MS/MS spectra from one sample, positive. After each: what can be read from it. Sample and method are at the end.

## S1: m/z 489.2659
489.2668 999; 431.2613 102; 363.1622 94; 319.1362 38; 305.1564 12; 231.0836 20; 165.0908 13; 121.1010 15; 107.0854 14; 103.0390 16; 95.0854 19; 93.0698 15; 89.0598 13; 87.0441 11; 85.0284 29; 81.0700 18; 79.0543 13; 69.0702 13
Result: C22H42NaO10+; most likely C22H42O10 as [M+Na]+. No structure assigned. This scan alone may not settle the call. Retention time: 314 s.
Possible structures for C22H42O10 [M+Na]+ (probability): CCCCCCCC(=O)OCCOCCOCCOCCOCCOCCOCC(=O)O (0.37) | CCCCC(CC)C(=O)OCCOCCOCCOCCOCCOCCOCC(=O)O (0.27) | something else (0.36)
Peak assignments: 69.0702 C5H9+ | 79.0543 C6H7+ | 81.0700 C6H9+ | 85.0284 C4H5O2+ | 87.0441 C4H7O2+ | 89.0598 C4H9O2+ | 93.0698 C7H9+ | 95.0854 C7H11+ | 103.0390 C4H7O3+ | 107.0854 C8H11+ | 121.1010 C9H13+ | 165.0908 C10H13O2+ | 231.0836 C8H16NaO6+ | 305.1564 C12H26NaO7+ | 319.1362 C12H24NaO8+ | 363.1622 C14H28NaO9+ | 431.2613 C20H40NaO8+ (C2H2O2 lost) | 489.2668 C22H42NaO10+ (precursor)

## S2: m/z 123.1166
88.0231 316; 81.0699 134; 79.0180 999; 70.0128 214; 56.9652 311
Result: Best ion formula, uncertain: C9H15+. May be an in-source fragment. Some main peaks are unassigned, so the spectrum may be mixed. Retention time: 314 s.

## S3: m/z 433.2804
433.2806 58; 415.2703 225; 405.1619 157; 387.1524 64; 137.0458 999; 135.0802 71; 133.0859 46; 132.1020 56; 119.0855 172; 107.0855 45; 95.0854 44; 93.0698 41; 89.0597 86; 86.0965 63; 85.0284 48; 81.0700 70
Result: Best ion formula, uncertain: C23H37N4O4+. Retention time: 315 s.
Peak assignments: 81.0700 C6H9+ | 85.0284 C4H5O2+ | 86.0965 C5H12N+ | 93.0698 C7H9+ | 95.0854 C7H11+ | 107.0855 C8H11+ | 119.0855 C9H11+ | 132.1020 C6H14NO2+ | 135.0802 C9H11O+ | 137.0458 C5H5N4O+ | 415.2703 C23H35N4O3+ (H2O lost) | 433.2806 C23H37N4O4+ (precursor)

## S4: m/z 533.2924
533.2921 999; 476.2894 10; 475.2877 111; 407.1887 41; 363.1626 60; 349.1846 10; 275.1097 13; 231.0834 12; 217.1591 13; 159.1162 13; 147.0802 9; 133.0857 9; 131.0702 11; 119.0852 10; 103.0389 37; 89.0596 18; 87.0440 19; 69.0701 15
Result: C24H46NaO11+; most likely C24H46O11 as [M+Na]+. No structure assigned. This scan alone may not settle the call. Retention time: 315 s.
Possible structures for C24H46O11 [M+Na]+ (probability): CCCCCCCC(=O)OCCOCCOCCOCCOCCOCCOCCOCC(=O)O (0.36) | CCCCC(CC)C(=O)OCCOCCOCCOCCOCCOCCOCCOCC(=O)O (0.09) | something else (0.55)
Peak assignments: 69.0701 C5H9+ | 87.0440 C4H7O2+ | 89.0596 C4H9O2+ | 103.0389 C4H7O3+ | 119.0852 C9H11+ | 131.0702 C6H11O3+ | 147.0802 C10H11O+ | 159.1162 C12H15+ | 217.1591 C15H21O+ | 231.0834 C8H16NaO6+ | 275.1097 C10H20NaO7+ | 363.1626 C14H28NaO9+ | 407.1887 C16H32NaO10+ | 475.2877 C22H44NaO9+ (C2H2O2 lost) | 533.2921 C24H46NaO11+ (precursor)

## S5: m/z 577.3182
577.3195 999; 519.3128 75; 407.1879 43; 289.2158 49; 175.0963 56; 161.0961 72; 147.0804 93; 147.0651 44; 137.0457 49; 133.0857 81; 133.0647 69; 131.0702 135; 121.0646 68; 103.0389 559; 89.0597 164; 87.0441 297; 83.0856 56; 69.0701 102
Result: Best ion formula, uncertain: C26H50NaO12+. This scan alone may not settle the call. Retention time: 317 s.
Possible structures for C26H50O12 [M+Na]+ (probability): CCCCCCCC(=O)OCCOCCOCCOCCOCCOCCOCCOCCOCC(=O)O (0.21) | CCCCC(CC)C(=O)OCCOCCOCCOCCOCCOCCOCCOCCOCC(=O)O (0.12) | something else (0.67)
Peak assignments: 69.0701 C5H9+ | 83.0856 C6H11+ | 87.0441 C4H7O2+ | 89.0597 C4H9O2+ | 103.0389 C4H7O3+ | 121.0646 C8H9O+ | 131.0702 C6H11O3+ | 133.0647 C9H9O+ | 147.0651 C6H11O4+ | 147.0804 C10H11O+ | 161.0961 C11H13O+ | 175.0963 C8H15O4+ | 289.2158 C19H29O2+ | 407.1879 C16H32NaO10+ | 519.3128 C24H48NaO10+ (C2H2O2 lost) | 577.3195 C26H50NaO12+ (precursor)

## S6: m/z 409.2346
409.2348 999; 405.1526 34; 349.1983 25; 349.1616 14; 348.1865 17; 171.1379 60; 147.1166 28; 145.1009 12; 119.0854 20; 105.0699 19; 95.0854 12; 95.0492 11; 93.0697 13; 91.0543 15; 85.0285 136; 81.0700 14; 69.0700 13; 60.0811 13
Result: Best ion formula, uncertain: C24H34NaO4+. Retention time: 317 s.
Possible structures for C24H34O4 [M+Na]+ (probability): Bufalin, CC12CCC(O)CC1CCC1C2CCC2(C)C(c3ccc(=O)oc3)CCC12O (0.35) | 12alpha-hydroxy-3-oxochola-4,6-dien-24-oate, CC(CCC(=O)O)C1CCC2C3C=CC4=CC(=O)CCC4(C)C3CC(O)C12C (0.04) | something else (0.61)
Peak assignments: 69.0700 C5H9+ | 81.0700 C6H9+ | 85.0285 C4H5O2+ | 91.0543 C7H7+ | 93.0697 C7H9+ | 95.0492 C6H7O+ | 95.0854 C7H11+ | 105.0699 C8H9+ | 119.0854 C9H11+ | 145.1009 C11H13+ | 147.1166 C11H15+ | 171.1379 C10H19O2+ | 409.2348 C24H34NaO4+ (precursor)

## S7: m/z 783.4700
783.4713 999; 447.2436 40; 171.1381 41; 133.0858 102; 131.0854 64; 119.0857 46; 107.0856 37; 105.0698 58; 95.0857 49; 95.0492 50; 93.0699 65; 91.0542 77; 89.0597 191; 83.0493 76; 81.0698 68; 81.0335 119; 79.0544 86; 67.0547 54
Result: [M+Na]+ of C36H72O16; best candidate, uncertain: CCCCCCCC(=O)OCCOCCOCCOCCOCCOCCOCCOCCOCCOCCOCCOCCOCCOCCO. Class: Fatty Acyls. This ion alone may not settle the call. Retention time: 318 s.
Peak assignments: 67.0547 C5H7+ | 79.0544 C6H7+ | 81.0335 C5H5O+ | 81.0698 C6H9+ | 83.0493 C5H7O+ | 89.0597 C4H9O2+ | 91.0542 C7H7+ | 93.0699 C7H9+ | 95.0492 C6H7O+ | 95.0857 C7H11+ | 105.0698 C8H9+ | 107.0856 C8H11+ | 119.0857 C9H11+ | 131.0854 C10H11+ | 171.1381 C10H19O2+ | 447.2436 C18H39O12+ | 783.4713 C36H72NaO16+ (precursor)

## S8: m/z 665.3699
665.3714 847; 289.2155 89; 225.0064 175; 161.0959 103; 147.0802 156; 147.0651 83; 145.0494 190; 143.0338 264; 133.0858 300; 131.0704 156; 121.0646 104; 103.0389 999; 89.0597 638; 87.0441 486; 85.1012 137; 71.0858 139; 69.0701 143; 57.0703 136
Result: C30H58NaO14+; most likely C30H58O14 as [M+Na]+. No structure assigned. This scan alone may not settle the call. Retention time: 319 s.
Possible structures for C30H58O14 [M+Na]+ (probability): CCCCCCCC(=O)OCCOCCOCCOCCOCCOCCOCCOCCOCCOCCOCC(=O)O (0.26) | CCCCC(CC)C(=O)OCCOCCOCCOCCOCCOCCOCCOCCOCCOCCOCC(=O)O (0.08) | something else (0.66)
Peak assignments: 57.0703 C4H9+ | 69.0701 C5H9+ | 71.0858 C5H11+ | 85.1012 C6H13+ | 87.0441 C4H7O2+ | 89.0597 C4H9O2+ | 103.0389 C4H7O3+ | 121.0646 C8H9O+ | 131.0704 C6H11O3+ | 143.0338 C6H7O4+ | 145.0494 C6H9O4+ | 147.0651 C6H11O4+ | 147.0802 C10H11O+ | 161.0959 C11H13O+ | 289.2155 C19H29O2+ | 665.3714 C30H58NaO14+ (precursor)

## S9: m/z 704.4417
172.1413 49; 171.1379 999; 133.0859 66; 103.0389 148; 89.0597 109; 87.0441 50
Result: [M+NH4]+ of C32H62O15; best candidate, uncertain: CCCCCCCC(=O)OCCOCCOCCOCCOCCOCCOCCOCCOCCOCCOCCOCC(=O)O. Class: Carboxylic acids and derivatives. Retention time: 320 s.
Possible structures for C32H62O15 [M+NH4]+ (probability): CCCCCCCC(=O)OCCOCCOCCOCCOCCOCCOCCOCCOCCOCCOCCOCC(=O)O (0.54) | CCCCCCCC(=O)OCCOC(=O)COCCOCCOCCOCCOCCOCCOCCOCCOCCOCCO (in silico) (0.03) | something else (0.43)
Peak assignments: 87.0441 C4H7O2+ | 89.0597 C4H9O2+ | 103.0389 C4H7O3+ | 171.1379 C10H19O2+

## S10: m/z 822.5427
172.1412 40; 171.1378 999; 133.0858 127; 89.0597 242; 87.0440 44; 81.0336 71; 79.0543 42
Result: [M+NH4]+ of C38H76O17, probably CCCCCCCC(=O)OCCOCCOCCOCCOCCOCCOCCOCCOCCOCCOCCOCCOCCOCCOCCO. Class: Fatty Acyls. Retention time: 320 s.
Possible structures for C38H76O17 [M+NH4]+ (probability): CCCCCCCC(=O)OCCOCCOCCOCCOCCOCCOCCOCCOCCOCCOCCOCCOCCOCCOCCO (0.70) | CCCCC(CC)C(=O)OCCOCCOCCOCCOCCOCCOCCOCCOCCOCCOCCOCCOCCOCCOCCO (0.04) | something else (0.26)
Peak assignments: 79.0543 C6H7+ | 81.0336 C5H5O+ | 87.0440 C4H7O2+ | 89.0597 C4H9O2+ from *CCOCCO | 171.1378 C10H19O2+ from *CCOC(=O)CCCCCCC

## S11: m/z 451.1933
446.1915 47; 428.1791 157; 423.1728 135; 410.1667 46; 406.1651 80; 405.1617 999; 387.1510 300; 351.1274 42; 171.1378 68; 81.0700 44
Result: Best ion formula, uncertain: C21H32NaO9+. This ion alone may not settle the call. Some main peaks are unassigned, so the spectrum may be mixed. Retention time: 320 s.

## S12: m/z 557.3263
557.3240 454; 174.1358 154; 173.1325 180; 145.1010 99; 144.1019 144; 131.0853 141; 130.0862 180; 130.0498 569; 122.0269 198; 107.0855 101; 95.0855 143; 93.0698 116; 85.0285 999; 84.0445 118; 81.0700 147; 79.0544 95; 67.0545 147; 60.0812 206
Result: By mass alone: 173.1325 C13H17+, 145.1010 C11H13+, 144.1019 C7H14NO2+, 131.0853 C10H11+, 130.0862 C6H12NO2+, 130.0498 C5H8NO3+, 107.0855 C8H11+, 95.0855 C7H11+, 93.0698 C7H9+, 85.0285 C4H5O2+, 84.0445 C4H6NO+, 81.0700 C6H9+, 79.0544 C6H7+, 67.0545 C5H7+, 60.0812 C3H10N+. Retention time: 321 s.

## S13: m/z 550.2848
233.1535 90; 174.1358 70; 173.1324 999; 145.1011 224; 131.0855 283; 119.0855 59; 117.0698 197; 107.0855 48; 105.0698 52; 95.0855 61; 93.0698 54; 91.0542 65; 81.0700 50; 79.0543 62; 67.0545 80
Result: C25H44NO12+; most likely C25H40O12 as [M+NH4]+. No structure assigned. Retention time: 322 s.
Peak assignments: 67.0545 C5H7+ | 79.0543 C6H7+ | 81.0700 C6H9+ | 91.0542 C7H7+ | 93.0698 C7H9+ | 95.0855 C7H11+ | 105.0698 C8H9+ | 107.0855 C8H11+ | 117.0698 C9H9+ | 119.0855 C9H11+ | 131.0855 C10H11+ | 145.1011 C11H13+ | 173.1324 C13H17+ | 233.1535 C15H21O2+

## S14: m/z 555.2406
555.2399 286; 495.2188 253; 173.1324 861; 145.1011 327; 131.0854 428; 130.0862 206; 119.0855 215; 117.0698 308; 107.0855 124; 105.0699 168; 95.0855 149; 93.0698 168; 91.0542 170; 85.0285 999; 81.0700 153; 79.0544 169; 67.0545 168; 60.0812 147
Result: C25H40NaO12+; most likely C25H40O12 as [M+Na]+. No structure assigned. This ion alone may not settle the call. Retention time: 322 s.
Peak assignments: 67.0545 C5H7+ | 79.0544 C6H7+ | 81.0700 C6H9+ | 85.0285 C4H5O2+ | 91.0542 C7H7+ | 93.0698 C7H9+ | 95.0855 C7H11+ | 105.0699 C8H9+ | 107.0855 C8H11+ | 117.0698 C9H9+ | 119.0855 C9H11+ | 131.0854 C10H11+ | 145.1011 C11H13+ | 173.1324 C13H17+ | 495.2188 C23H36NaO10+ (C2H4O2 lost) | 555.2399 C25H40NaO12+ (precursor)

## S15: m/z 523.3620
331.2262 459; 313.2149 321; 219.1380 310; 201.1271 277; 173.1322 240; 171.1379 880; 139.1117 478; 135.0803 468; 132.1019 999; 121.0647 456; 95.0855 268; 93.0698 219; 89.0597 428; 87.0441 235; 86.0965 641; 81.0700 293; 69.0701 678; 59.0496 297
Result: By mass alone: 173.1322 C13H17+, 171.1379 C10H19O2+, 139.1117 C9H15O+, 135.0803 C9H11O+, 132.1019 C6H14NO2+, 121.0647 C8H9O+, 95.0855 C7H11+, 93.0698 C7H9+, 89.0597 C4H9O2+, 87.0441 C4H7O2+, 86.0965 C5H12N+, 81.0700 C6H9+, 69.0701 C5H9+, 59.0496 C3H7O+. Retention time: 322 s.

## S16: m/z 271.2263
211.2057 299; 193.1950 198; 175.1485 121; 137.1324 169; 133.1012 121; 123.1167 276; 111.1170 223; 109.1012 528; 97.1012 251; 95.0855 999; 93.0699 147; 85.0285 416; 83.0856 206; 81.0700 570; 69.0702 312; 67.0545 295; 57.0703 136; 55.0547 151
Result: Losses from the precursor: C2H4O2 to 211.2057. By mass alone: 137.1324 C10H17+, 123.1167 C9H15+, 111.1170 C8H15+, 109.1012 C8H13+, 97.1012 C7H13+, 95.0855 C7H11+, 85.0285 C4H5O2+, 83.0856 C6H11+, 81.0700 C6H9+, 69.0702 C5H9+, 67.0545 C5H7+, 57.0703 C4H9+, 55.0547 C4H7+. Retention time: 323 s.

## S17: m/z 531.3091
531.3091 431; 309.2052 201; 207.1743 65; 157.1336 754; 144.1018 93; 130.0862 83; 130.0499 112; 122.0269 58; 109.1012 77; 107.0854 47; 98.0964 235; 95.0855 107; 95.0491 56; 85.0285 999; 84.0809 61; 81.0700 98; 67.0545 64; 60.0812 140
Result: Formula candidates: C26H47N2O7S+ (100% of fragment height). If C26H47N2O7S+: peaks explained: 309.2052 C18H29O4+, 207.1743 C14H23O+, 157.1336 C8H17N2O+, 144.1018 C7H14NO2+, 130.0862 C6H12NO2+, 130.0499 C5H8NO3+, 122.0269 C3H8NO2S+, 109.1012 C8H13+, 107.0854 C8H11+, 98.0964 C6H12N+, 95.0855 C7H11+, 95.0491 C6H7O+, 85.0285 C4H5O2+, 84.0809 C5H10N+, 81.0700 C6H9+, 67.0545 C5H7+, 60.0812 C3H10N+. Retention time: 324 s.

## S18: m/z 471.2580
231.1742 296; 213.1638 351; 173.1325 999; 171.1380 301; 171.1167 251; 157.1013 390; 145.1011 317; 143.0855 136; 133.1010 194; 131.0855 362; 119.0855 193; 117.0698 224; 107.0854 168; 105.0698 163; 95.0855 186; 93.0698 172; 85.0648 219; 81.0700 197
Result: Best ion formula, uncertain: C24H39O9+. Retention time: 324 s.
Peak assignments: 81.0700 C6H9+ | 85.0648 C5H9O+ | 93.0698 C7H9+ | 95.0855 C7H11+ | 105.0698 C8H9+ | 107.0854 C8H11+ | 117.0698 C9H9+ | 119.0855 C9H11+ | 131.0855 C10H11+ | 143.0855 C11H11+ | 145.1011 C11H13+ | 157.1013 C12H13+ | 171.1167 C13H15+ | 171.1380 C10H19O2+ | 173.1325 C13H17+ | 213.1638 C16H21+ | 231.1742 C16H23O+

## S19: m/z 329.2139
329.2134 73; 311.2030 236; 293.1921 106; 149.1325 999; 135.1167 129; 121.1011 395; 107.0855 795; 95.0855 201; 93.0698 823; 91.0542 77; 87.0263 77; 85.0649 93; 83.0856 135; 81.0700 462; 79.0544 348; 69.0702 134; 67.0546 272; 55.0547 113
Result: Losses from the precursor: H2O to 311.2030, 2 H2O to 293.1921. Formula candidates: C18H33O3S+ (97% of fragment height). If C18H33O3S+: main product ions: 311.2030 C18H31O2S+, 293.1921 C18H29OS+, 149.1325 C11H17+, 135.1167 C10H15+, 121.1011 C9H13+, 107.0855 C8H11+, 95.0855 C7H11+, 93.0698 C7H9+, 91.0542 C7H7+, 87.0263 C4H7S+, 85.0649 C5H9O+, 83.0856 C6H11+, 81.0700 C6H9+, 79.0544 C6H7+, 69.0702 C5H9+, 67.0546 C5H7+, 55.0547 C4H7+. Retention time: 325 s.

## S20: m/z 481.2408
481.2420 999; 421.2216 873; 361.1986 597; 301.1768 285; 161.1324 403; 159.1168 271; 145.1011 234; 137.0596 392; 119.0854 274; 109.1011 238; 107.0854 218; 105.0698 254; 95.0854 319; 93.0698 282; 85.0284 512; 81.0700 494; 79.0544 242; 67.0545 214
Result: C23H38NaO9+; most likely C23H38O9 as [M+Na]+. No structure assigned. This ion alone may not settle the call. Retention time: 326 s.
Peak assignments: 67.0545 C5H7+ | 79.0544 C6H7+ | 81.0700 C6H9+ | 85.0284 C4H5O2+ | 93.0698 C7H9+ | 95.0854 C7H11+ | 105.0698 C8H9+ | 107.0854 C8H11+ | 109.1011 C8H13+ | 119.0854 C9H11+ | 137.0596 C8H9O2+ | 145.1011 C11H13+ | 159.1168 C12H15+ | 161.1324 C12H17+ | 301.1768 C17H26NaO3+ | 361.1986 C19H30NaO5+ | 481.2420 C23H38NaO9+ (precursor)

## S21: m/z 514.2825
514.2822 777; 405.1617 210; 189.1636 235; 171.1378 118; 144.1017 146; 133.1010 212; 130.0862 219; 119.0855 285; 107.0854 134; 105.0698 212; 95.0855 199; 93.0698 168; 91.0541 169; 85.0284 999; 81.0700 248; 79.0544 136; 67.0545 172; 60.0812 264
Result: Formula candidates: C26H44NO7S+ (95% of fragment height). If C26H44NO7S+: assigned ions: 189.1636 C14H21+, 171.1378 C10H19O2+, 144.1017 C7H14NO2+, 130.0862 C6H12NO2+, 119.0855 C9H11+, 107.0854 C8H11+, 105.0698 C8H9+, 95.0855 C7H11+, 93.0698 C7H9+, 91.0541 C7H7+, 85.0284 C4H5O2+, 81.0700 C6H9+, 79.0544 C6H7+, 67.0545 C5H7+, 60.0812 C3H10N+. Retention time: 326 s.

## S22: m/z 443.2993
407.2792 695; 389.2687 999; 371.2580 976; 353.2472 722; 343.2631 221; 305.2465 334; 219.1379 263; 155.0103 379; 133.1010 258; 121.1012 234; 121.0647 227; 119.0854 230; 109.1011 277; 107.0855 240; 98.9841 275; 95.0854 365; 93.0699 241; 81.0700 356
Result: Best ion formula, uncertain: C24H43O7+. This scan alone may not settle the call. Retention time: 326 s.
Possible structures for C24H42O7 [M+H]+ (probability): Ascorbyl stearate, CCCCCCCCCCCCCCCCCC(=O)OCC(O)C1OC(=O)C(O)=C1O (0.19) | something else (0.81)
Peak assignments: 81.0700 C6H9+ | 93.0699 C7H9+ | 95.0854 C7H11+ | 107.0855 C8H11+ | 109.1011 C8H13+ | 119.0854 C9H11+ | 121.0647 C8H9O+ | 121.1012 C9H13+ | 219.1379 C14H19O2+ | 305.2465 C20H33O2+ | 343.2631 C23H35O2+ | 353.2472 C24H33O2+ (H10O5 lost) | 371.2580 C24H35O3+ (H8O4 lost) | 389.2687 C24H37O4+ (3 H2O lost) | 407.2792 C24H39O5+ (2 H2O lost)

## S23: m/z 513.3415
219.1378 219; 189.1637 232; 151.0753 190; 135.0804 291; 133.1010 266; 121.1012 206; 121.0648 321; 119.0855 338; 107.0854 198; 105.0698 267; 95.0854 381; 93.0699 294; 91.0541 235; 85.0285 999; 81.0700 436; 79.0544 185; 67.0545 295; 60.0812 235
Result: C28H49O8+; most likely C28H48O8 as [M+H]+. No structure assigned. Retention time: 326 s.
Peak assignments: 67.0545 C5H7+ | 79.0544 C6H7+ | 81.0700 C6H9+ | 85.0285 C4H5O2+ | 91.0541 C7H7+ | 93.0699 C7H9+ | 95.0854 C7H11+ | 105.0698 C8H9+ | 107.0854 C8H11+ | 119.0855 C9H11+ | 121.0648 C8H9O+ | 121.1012 C9H13+ | 135.0804 C9H11O+ | 151.0753 C9H11O2+ | 189.1637 C14H21+ | 219.1378 C14H19O2+

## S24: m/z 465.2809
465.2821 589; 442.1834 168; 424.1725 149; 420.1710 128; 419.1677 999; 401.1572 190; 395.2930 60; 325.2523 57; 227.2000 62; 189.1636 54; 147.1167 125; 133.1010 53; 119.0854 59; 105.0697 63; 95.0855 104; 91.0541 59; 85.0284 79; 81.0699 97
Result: By mass alone: 147.1167 C11H15+, 119.0854 C9H11+, 105.0697 C8H9+, 95.0855 C7H11+, 91.0541 C7H7+, 85.0284 C4H5O2+, 81.0699 C6H9+. Retention time: 326 s.

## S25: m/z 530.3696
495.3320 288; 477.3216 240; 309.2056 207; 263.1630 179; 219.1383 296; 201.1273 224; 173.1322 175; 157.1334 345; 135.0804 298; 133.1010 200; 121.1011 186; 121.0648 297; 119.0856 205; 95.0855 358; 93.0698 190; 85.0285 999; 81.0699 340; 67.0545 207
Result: Best ion formula, uncertain: C28H52NO8+. This ion alone may not settle the call. Retention time: 327 s.
Peak assignments: 67.0545 C5H7+ | 81.0699 C6H9+ | 85.0285 C4H5O2+ | 93.0698 C7H9+ | 95.0855 C7H11+ | 119.0856 C9H11+ | 121.0648 C8H9O+ | 121.1011 C9H13+ | 135.0804 C9H11O+ | 173.1322 C13H17+ | 201.1273 C14H17O+ | 219.1383 C14H19O2+ | 263.1630 C16H23O3+ | 309.2056 C18H29O4+ | 477.3216 C28H45O6+ (2 H2O + NH3 lost) | 495.3320 C28H47O7+ (H2O + NH3 lost)

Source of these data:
Organism: Homo sapiens
MS platform: Q Exactive
Study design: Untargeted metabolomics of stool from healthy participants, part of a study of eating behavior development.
Run details: material: stool; clinical group: healthy; method: C18 RP-UHPLC, Q Exactive, positive mode; extract: ethanol-water (9:1)
Data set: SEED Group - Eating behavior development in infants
